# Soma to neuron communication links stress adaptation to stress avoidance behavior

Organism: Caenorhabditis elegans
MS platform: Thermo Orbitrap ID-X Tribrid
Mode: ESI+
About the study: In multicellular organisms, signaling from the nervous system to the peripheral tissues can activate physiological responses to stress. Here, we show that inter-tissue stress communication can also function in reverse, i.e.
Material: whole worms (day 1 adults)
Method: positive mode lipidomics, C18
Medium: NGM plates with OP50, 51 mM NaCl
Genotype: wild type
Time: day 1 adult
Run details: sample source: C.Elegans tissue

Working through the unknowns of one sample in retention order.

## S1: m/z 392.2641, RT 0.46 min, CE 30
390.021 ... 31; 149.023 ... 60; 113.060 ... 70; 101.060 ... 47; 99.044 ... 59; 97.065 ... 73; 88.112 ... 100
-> Best ion formula, uncertain: C19H38NO7+. The spectrum may be mixed.
Peaks:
m/z 88.112 C5H14N+
m/z 97.065 C6H9O+
m/z 99.044 C5H7O2+
m/z 101.060 C5H9O2+
m/z 113.060 C6H9O2+
m/z 149.023 C8H5O3+

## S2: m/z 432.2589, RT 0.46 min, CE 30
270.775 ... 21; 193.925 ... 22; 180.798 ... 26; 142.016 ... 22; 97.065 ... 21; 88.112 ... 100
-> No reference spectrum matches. No formula scored well. Fragments with one fitting formula: 97.065 C6H9O+, 88.112 C5H14N+. The spectrum may be mixed.

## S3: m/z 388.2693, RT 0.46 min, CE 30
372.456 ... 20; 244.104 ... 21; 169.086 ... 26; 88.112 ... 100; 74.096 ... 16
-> Best ion formula, uncertain: C20H38NO6+. A better scan would help confirm this. The spectrum may be mixed.
Peaks:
m/z 74.096 C4H12N+
m/z 88.112 C5H14N+
m/z 169.086 C9H13O3+

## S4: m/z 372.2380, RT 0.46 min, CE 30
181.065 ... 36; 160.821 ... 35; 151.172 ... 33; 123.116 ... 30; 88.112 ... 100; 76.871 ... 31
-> Best ion formula, uncertain: C19H34NO6+. Another ion of the same compound would help confirm this. The spectrum may be mixed.
Peaks:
m/z 88.112 C5H14N+
m/z 123.116 C9H15+
m/z 181.065 C13H9O+

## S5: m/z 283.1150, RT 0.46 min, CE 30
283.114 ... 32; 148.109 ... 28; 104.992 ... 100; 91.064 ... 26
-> Best ion formula, uncertain: C12H20NaO6+. Another ion of the same compound would help confirm this. Some main peaks are unassigned, so the spectrum may be mixed. The spectrum may be mixed.

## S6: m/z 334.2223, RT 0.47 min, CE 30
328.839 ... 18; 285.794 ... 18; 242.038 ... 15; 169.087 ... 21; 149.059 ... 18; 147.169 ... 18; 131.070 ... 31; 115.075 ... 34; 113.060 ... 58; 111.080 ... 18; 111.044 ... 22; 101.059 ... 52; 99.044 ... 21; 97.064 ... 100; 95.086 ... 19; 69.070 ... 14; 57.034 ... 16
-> Ion C16H32NO6+, likely [M+NH4]+ of C16H28O6; structure open. The spectrum may be mixed.
Peaks:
m/z 57.034 C3H5O+
m/z 69.070 C5H9+
m/z 95.086 C7H11+
m/z 97.064 C6H9O+
m/z 99.044 C5H7O2+
m/z 101.059 C5H9O2+
m/z 111.044 C6H7O2+
m/z 111.080 C7H11O+
m/z 113.060 C6H9O2+
m/z 115.075 C6H11O2+
m/z 131.070 C6H11O3+
m/z 149.059 C9H9O2+

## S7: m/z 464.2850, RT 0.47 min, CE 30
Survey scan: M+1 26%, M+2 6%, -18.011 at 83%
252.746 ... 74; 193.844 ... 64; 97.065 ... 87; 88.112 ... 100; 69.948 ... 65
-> Best ion formula, uncertain: C22H42NO9+. A better scan would help confirm this. Some main peaks are unassigned, so the spectrum may be mixed.

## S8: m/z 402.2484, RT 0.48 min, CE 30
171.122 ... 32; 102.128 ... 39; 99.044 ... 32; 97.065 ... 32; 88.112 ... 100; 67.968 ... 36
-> Best ion formula, uncertain: C20H36NO7+. Another ion of the same compound would help confirm this. The spectrum may be mixed.
Peaks:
m/z 88.112 C5H14N+
m/z 97.065 C6H9O+
m/z 99.044 C5H7O2+
m/z 102.128 C6H16N+

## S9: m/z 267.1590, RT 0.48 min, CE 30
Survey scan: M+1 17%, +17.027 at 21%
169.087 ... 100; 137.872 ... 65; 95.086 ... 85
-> Best ion formula, uncertain: C15H23O4+.

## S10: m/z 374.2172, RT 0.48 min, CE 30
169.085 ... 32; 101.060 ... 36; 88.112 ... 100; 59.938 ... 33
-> Best ion formula, uncertain: C18H32NO7+. A better scan would help confirm this. The spectrum may be mixed.
Peaks:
m/z 88.112 C5H14N+
m/z 101.060 C5H9O2+
m/z 169.085 C9H13O3+
Chance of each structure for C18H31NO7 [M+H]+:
13% triethyl 1-acetamidoheptane-1,1,7-tricarboxylate, CCOC(=O)CCCCCCC(NC(C)=O)(C(=O)OCC)C(=O)OCC
87% not listed

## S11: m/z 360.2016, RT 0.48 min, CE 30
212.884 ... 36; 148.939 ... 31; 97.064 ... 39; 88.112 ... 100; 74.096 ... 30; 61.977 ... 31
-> Best ion formula, uncertain: C17H30NO7+. A better scan would help confirm this. The spectrum may be mixed.
Peaks:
m/z 74.096 C4H12N+
m/z 88.112 C5H14N+
m/z 97.064 C6H9O+

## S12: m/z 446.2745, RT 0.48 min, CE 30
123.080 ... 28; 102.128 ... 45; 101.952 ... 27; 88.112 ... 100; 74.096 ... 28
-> Best ion formula, uncertain: C22H40NO8+. A better scan would help confirm this. The spectrum may be mixed.
Peaks:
m/z 74.096 C4H12N+
m/z 88.112 C5H14N+
m/z 102.128 C6H16N+
m/z 123.080 C8H11O+

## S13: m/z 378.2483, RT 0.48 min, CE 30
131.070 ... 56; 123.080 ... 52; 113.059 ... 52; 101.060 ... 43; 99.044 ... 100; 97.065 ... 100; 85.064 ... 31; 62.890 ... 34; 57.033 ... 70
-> Ion C18H36NO7+, likely [M+NH4]+ of C18H32O7; structure open. The spectrum may be mixed.
Peaks:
m/z 57.033 C3H5O+
m/z 85.064 C5H9O+
m/z 97.065 C6H9O+
m/z 99.044 C5H7O2+
m/z 101.060 C5H9O2+
m/z 113.059 C6H9O2+
m/z 123.080 C8H11O+
m/z 131.070 C6H11O3+

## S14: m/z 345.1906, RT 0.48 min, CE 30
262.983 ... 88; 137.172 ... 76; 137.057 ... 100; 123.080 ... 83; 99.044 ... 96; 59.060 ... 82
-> Best ion formula, uncertain: C17H29O7+. Another ion of the same compound would help confirm this. Some main peaks are unassigned, so the spectrum may be mixed. The spectrum may be mixed.

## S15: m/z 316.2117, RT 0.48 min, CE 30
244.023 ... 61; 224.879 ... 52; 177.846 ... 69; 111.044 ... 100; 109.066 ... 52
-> Best ion formula, uncertain: C16H30NO5+. Some main peaks are unassigned, so the spectrum may be mixed. The spectrum may be mixed.
